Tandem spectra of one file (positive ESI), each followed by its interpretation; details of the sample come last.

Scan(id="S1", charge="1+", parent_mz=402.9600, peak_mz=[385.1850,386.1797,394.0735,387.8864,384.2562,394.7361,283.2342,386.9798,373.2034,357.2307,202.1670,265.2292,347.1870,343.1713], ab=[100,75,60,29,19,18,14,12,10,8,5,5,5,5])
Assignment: Likely inorganic or metal-containing ion. A better scan would help confirm this. RT = 284 s

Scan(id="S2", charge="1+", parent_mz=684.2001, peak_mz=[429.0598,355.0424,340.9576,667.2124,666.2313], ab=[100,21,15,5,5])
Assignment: Likely siloxane background ion. A better scan would help confirm this. RT = 287 s

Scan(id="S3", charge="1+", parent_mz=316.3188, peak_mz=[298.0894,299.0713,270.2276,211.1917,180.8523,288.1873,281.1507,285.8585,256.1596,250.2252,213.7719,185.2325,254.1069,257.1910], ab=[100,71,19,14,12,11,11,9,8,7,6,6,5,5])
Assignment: Tentative composition C19H42NO2+. Some main peaks are unassigned, so the spectrum may be mixed. RT = 299 s

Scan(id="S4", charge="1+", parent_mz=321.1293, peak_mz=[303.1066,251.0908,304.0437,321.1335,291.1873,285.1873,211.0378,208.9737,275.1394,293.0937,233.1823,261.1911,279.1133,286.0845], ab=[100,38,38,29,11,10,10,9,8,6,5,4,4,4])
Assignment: Tentative composition C15H22NaO6+. A better scan would help confirm this. Some main peaks are unassigned, so the spectrum may be mixed. RT = 302 s

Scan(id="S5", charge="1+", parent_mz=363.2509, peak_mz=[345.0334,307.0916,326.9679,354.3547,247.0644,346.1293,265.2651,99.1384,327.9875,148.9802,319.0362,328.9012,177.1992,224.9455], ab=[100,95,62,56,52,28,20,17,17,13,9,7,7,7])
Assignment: Tentative composition C22H35O4+. Some main peaks are unassigned, so the spectrum may be mixed. RT = 306 s

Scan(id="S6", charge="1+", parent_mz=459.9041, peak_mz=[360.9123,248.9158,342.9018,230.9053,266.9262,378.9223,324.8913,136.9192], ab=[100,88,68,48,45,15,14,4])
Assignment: Likely inorganic or metal-containing ion. RT = 311 s

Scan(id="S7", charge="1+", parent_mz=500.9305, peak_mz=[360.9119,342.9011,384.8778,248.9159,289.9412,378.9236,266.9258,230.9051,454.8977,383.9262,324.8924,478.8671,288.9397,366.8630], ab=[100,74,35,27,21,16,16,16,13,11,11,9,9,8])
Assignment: Likely inorganic or metal-containing ion. RT = 311 s

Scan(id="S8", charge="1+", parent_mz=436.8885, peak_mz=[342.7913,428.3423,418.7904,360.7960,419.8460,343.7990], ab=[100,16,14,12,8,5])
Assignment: Likely inorganic or metal-containing ion. RT = 312 s

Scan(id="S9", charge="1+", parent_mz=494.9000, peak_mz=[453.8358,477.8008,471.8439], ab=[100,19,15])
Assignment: Likely inorganic or metal-containing ion. A better scan would help confirm this. RT = 316 s

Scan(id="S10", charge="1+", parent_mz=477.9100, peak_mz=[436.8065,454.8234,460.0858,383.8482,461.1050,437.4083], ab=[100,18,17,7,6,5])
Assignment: Likely inorganic or metal-containing ion. RT = 316 s

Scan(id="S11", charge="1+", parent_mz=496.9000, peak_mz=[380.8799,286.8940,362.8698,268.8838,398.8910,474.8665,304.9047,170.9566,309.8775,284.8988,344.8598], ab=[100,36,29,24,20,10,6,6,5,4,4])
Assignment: Likely inorganic or metal-containing ion. RT = 317 s

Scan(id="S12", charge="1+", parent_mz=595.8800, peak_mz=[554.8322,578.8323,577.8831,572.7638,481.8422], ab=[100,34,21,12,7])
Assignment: Likely inorganic or metal-containing ion. RT = 318 s

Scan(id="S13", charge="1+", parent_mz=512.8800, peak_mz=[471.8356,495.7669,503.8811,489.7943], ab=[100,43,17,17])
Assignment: Likely inorganic or metal-containing ion. A better scan would help confirm this. RT = 319 s

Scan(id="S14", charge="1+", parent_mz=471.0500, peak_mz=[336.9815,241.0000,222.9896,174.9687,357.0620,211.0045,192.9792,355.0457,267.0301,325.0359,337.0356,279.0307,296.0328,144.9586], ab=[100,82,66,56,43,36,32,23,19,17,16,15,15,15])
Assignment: Ranked ion formulas (unconfirmed): C18H19N2O9S2+ (100% of fragment height). RT = 322 s

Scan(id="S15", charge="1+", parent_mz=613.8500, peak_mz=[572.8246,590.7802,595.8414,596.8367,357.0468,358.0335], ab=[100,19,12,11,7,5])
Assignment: Likely inorganic or metal-containing ion. A better scan would help confirm this. RT = 324 s

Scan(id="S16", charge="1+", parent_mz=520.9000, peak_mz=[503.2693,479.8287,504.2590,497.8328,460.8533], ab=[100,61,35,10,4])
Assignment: Likely inorganic or metal-containing ion. A better scan would help confirm this. RT = 326 s

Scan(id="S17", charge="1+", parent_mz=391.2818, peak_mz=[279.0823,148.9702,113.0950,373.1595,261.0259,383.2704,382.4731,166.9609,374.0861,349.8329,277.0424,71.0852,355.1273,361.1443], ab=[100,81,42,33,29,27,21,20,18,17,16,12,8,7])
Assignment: Tentative composition C24H39O4+. Some main peaks are unassigned, so the spectrum may be mixed. RT = 330 s

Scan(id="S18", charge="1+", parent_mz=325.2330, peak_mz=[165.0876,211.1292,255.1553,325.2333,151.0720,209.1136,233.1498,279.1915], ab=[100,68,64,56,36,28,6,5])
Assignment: Ranked ion formulas (unconfirmed): C17H34NaO4+ (84% of fragment height). RT = 331 s

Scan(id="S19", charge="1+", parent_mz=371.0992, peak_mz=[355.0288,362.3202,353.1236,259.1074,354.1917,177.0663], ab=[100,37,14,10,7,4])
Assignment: Likely siloxane background ion. A better scan would help confirm this. RT = 342 s

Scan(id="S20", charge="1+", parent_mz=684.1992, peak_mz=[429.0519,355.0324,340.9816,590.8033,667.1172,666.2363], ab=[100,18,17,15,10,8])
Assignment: Likely siloxane background ion. A better scan would help confirm this. RT = 345 s

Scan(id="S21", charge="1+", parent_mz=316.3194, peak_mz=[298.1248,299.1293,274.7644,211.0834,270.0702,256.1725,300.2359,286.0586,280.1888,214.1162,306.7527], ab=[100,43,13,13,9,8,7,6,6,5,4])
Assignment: Tentative composition C19H42NO2+. Some main peaks are unassigned, so the spectrum may be mixed. RT = 353 s

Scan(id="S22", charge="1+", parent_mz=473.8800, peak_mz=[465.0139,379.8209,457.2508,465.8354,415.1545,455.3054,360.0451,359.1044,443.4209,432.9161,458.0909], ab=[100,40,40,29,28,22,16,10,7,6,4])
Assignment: Likely inorganic or metal-containing ion. A better scan would help confirm this. RT = 360 s

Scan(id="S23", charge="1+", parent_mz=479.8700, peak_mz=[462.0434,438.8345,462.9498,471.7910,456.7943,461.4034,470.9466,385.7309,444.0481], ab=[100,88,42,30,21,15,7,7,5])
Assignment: Likely inorganic or metal-containing ion. A better scan would help confirm this. RT = 369 s

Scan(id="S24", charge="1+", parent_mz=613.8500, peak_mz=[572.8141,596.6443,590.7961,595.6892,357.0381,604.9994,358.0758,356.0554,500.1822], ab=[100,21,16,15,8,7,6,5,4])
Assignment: Likely inorganic or metal-containing ion. RT = 390 s

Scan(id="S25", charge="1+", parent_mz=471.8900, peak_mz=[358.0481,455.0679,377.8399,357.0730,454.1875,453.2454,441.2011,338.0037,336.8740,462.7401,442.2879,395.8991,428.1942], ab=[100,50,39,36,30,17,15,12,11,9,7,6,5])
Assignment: Likely inorganic or metal-containing ion. A better scan would help confirm this. RT = 392 s

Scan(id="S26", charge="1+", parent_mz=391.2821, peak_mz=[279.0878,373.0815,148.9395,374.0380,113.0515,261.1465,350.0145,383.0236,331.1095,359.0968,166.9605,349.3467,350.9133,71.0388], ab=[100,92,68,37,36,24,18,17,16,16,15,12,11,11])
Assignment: Tentative composition C24H39O4+. Some main peaks are unassigned, so the spectrum may be mixed. RT = 397 s

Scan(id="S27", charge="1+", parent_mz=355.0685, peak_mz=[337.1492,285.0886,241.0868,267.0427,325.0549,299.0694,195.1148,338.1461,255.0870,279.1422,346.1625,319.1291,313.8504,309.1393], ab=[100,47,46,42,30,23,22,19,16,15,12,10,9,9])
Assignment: Likely siloxane background ion. A better scan would help confirm this. RT = 412 s

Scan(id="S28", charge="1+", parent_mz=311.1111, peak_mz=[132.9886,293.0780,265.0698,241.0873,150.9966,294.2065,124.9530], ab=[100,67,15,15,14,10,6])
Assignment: Tentative composition C16H15N4O3+. A better scan would help confirm this. Some main peaks are unassigned, so the spectrum may be mixed. RT = 414 s

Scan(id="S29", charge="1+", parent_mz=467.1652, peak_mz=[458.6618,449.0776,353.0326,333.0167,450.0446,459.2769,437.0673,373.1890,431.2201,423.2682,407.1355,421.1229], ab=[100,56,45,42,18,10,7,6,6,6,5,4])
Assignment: Tentative composition C24H28NaO8+. A better scan would help confirm this. Some main peaks are unassigned, so the spectrum may be mixed. RT = 417 s

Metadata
Sample origin: Homo sapiens
Instrument: LTQ Orbitrap Velos
Preparation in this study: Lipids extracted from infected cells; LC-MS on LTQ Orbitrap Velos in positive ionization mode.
Time: 72 h post-infection
Dose: MOI 5
Strain: 2B4
Treatment: icSARS-CoV infection
Method: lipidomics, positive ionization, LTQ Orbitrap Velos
Material: cells
Dataset: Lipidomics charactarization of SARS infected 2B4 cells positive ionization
Keywords: proteomics
MassIVE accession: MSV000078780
